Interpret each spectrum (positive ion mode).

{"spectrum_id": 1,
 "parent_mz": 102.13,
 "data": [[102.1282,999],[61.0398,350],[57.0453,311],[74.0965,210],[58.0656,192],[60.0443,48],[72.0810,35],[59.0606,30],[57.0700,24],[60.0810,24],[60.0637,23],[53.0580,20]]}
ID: Unknown. RT = 13.4 min

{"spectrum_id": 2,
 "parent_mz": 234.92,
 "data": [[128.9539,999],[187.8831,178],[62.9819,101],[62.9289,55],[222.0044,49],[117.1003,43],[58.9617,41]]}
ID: Likely inorganic or metal-containing ion. (p = 0.80). RT = 13.4 min

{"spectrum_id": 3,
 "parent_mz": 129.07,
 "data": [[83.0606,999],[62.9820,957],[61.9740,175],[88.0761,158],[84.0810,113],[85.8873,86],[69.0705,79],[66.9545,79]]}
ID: Not annotated. RT = 13.4 min

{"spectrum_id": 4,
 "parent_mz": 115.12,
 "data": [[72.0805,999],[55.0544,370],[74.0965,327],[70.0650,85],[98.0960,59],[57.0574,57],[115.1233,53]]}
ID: Not annotated. RT = 13.4 min

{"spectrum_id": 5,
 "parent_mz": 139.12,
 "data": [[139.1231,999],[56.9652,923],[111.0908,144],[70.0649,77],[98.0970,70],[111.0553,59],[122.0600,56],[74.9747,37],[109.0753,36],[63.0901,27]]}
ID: Not annotated. RT = 13.4 min

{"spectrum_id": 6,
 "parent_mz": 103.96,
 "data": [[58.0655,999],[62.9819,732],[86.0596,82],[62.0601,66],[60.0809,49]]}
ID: Unassigned. RT = 13.4 min

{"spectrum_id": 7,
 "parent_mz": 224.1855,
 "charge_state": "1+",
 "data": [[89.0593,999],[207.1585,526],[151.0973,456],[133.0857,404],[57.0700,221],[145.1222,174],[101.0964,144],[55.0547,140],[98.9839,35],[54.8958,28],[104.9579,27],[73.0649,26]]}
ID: No confident match or formula. RT = 13.4 min

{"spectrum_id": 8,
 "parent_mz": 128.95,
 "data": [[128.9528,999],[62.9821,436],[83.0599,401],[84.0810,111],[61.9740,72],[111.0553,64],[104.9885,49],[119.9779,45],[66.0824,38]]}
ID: Unknown. RT = 13.4 min

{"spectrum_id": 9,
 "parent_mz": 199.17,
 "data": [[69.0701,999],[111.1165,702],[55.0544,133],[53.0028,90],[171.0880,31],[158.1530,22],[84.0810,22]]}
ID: By mass alone: 111.1165 C8H15+, 69.0701 C5H9+, 55.0544 C4H7+. RT = 13.4 min

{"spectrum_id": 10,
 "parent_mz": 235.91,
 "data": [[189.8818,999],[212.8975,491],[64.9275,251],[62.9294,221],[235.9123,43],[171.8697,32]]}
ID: Likely inorganic or metal-containing ion. (p = 0.80). RT = 13.4 min

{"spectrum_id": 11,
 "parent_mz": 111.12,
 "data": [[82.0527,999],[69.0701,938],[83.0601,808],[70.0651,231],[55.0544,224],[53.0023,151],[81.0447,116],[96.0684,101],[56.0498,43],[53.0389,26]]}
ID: Unassigned. RT = 13.5 min

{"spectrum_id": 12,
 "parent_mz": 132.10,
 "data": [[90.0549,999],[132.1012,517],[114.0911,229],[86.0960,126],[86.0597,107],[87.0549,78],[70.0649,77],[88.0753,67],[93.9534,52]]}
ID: By mass alone: 114.0911 C6H12NO+, 90.0549 C3H8NO2+, 88.0753 C4H10NO+, 87.0549 C3H7N2O+, 86.0960 C5H12N+, 86.0597 C4H8NO+, 70.0649 C4H8N+. RT = 13.5 min

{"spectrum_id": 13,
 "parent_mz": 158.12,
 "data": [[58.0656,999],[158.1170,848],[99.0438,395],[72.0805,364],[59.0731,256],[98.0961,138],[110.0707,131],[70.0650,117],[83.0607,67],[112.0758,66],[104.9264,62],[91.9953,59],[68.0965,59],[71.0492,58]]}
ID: By mass alone: 58.0656 C3H8N+. RT = 13.5 min

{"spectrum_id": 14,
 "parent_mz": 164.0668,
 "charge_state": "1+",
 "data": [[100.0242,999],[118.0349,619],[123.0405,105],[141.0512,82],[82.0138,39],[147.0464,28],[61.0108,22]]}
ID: Likely magnesium adduct ion: MgC6H10N3O+. (p = 0.56). RT = 13.5 min

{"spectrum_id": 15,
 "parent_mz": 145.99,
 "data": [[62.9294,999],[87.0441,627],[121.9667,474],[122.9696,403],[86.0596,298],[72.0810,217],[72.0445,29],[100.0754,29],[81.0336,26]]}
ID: Likely inorganic or metal-containing ion. (p = 0.80). RT = 13.5 min

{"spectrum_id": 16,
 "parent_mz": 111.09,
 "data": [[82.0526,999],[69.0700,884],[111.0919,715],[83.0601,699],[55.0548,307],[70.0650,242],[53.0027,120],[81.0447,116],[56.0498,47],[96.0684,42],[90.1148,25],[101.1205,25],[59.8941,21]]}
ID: By mass alone: 83.0601 C4H7N2+, 81.0447 C4H5N2+, 70.0650 C4H8N+, 69.0700 C5H9+. Often a marker: 70.0650 (proline immonium); isomers are possible. RT = 13.5 min

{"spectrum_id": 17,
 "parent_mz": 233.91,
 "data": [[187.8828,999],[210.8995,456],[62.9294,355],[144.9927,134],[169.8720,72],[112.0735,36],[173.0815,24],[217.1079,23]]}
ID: Likely inorganic or metal-containing ion. (p = 0.80). RT = 13.5 min

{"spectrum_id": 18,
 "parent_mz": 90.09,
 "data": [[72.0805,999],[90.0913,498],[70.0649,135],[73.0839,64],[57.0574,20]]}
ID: By mass alone: 72.0805 C4H10N+. RT = 13.6 min

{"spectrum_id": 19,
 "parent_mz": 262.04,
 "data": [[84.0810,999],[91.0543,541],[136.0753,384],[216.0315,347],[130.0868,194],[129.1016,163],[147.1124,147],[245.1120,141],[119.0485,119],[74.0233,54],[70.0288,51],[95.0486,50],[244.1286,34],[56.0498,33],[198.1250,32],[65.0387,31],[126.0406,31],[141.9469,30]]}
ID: By mass alone: 91.0543 C7H7+, 84.0810 C5H10N+, 70.0288 C3H4NO+. Often a marker: 91.0543 (benzyl or tropylium), 84.0810 (lysine or pipecolate immonium); isomers are possible. RT = 13.6 min

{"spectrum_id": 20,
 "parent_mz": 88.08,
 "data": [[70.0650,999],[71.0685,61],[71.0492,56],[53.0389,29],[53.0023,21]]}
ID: Unknown. RT = 13.6 min

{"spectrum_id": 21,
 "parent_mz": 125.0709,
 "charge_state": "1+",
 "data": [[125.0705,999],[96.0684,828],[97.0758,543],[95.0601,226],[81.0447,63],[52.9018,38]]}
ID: By mass alone: 97.0758 C5H9N2+, 95.0601 C5H7N2+, 81.0447 C4H5N2+. RT = 13.6 min

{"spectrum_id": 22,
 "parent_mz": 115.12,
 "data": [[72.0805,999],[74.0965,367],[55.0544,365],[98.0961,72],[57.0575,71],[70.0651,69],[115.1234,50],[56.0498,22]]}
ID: Unassigned. RT = 13.6 min

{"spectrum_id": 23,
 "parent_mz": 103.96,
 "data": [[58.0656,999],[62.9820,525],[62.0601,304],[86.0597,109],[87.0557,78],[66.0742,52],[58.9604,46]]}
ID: No annotation. RT = 13.6 min

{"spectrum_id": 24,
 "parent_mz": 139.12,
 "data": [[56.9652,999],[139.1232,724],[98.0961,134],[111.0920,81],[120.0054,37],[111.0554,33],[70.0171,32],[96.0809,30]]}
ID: Not annotated. RT = 13.7 min

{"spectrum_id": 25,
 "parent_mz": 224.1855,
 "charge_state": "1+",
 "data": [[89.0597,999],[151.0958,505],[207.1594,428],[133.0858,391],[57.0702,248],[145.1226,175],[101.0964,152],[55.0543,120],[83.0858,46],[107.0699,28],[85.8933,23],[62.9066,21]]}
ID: No confident match or formula. RT = 13.7 min

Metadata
Organism: Homo sapiens
Instrument: Q Exactive
Study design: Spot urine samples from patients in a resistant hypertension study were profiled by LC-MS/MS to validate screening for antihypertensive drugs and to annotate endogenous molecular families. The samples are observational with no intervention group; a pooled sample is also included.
Extract: chloroform/methanol/water (1:3:1)
Method: pHILIC, Q Exactive, positive mode MS/MS
Material: urine
Clinical group: resistant hypertension patients
Smoking: NonSmoker
Study: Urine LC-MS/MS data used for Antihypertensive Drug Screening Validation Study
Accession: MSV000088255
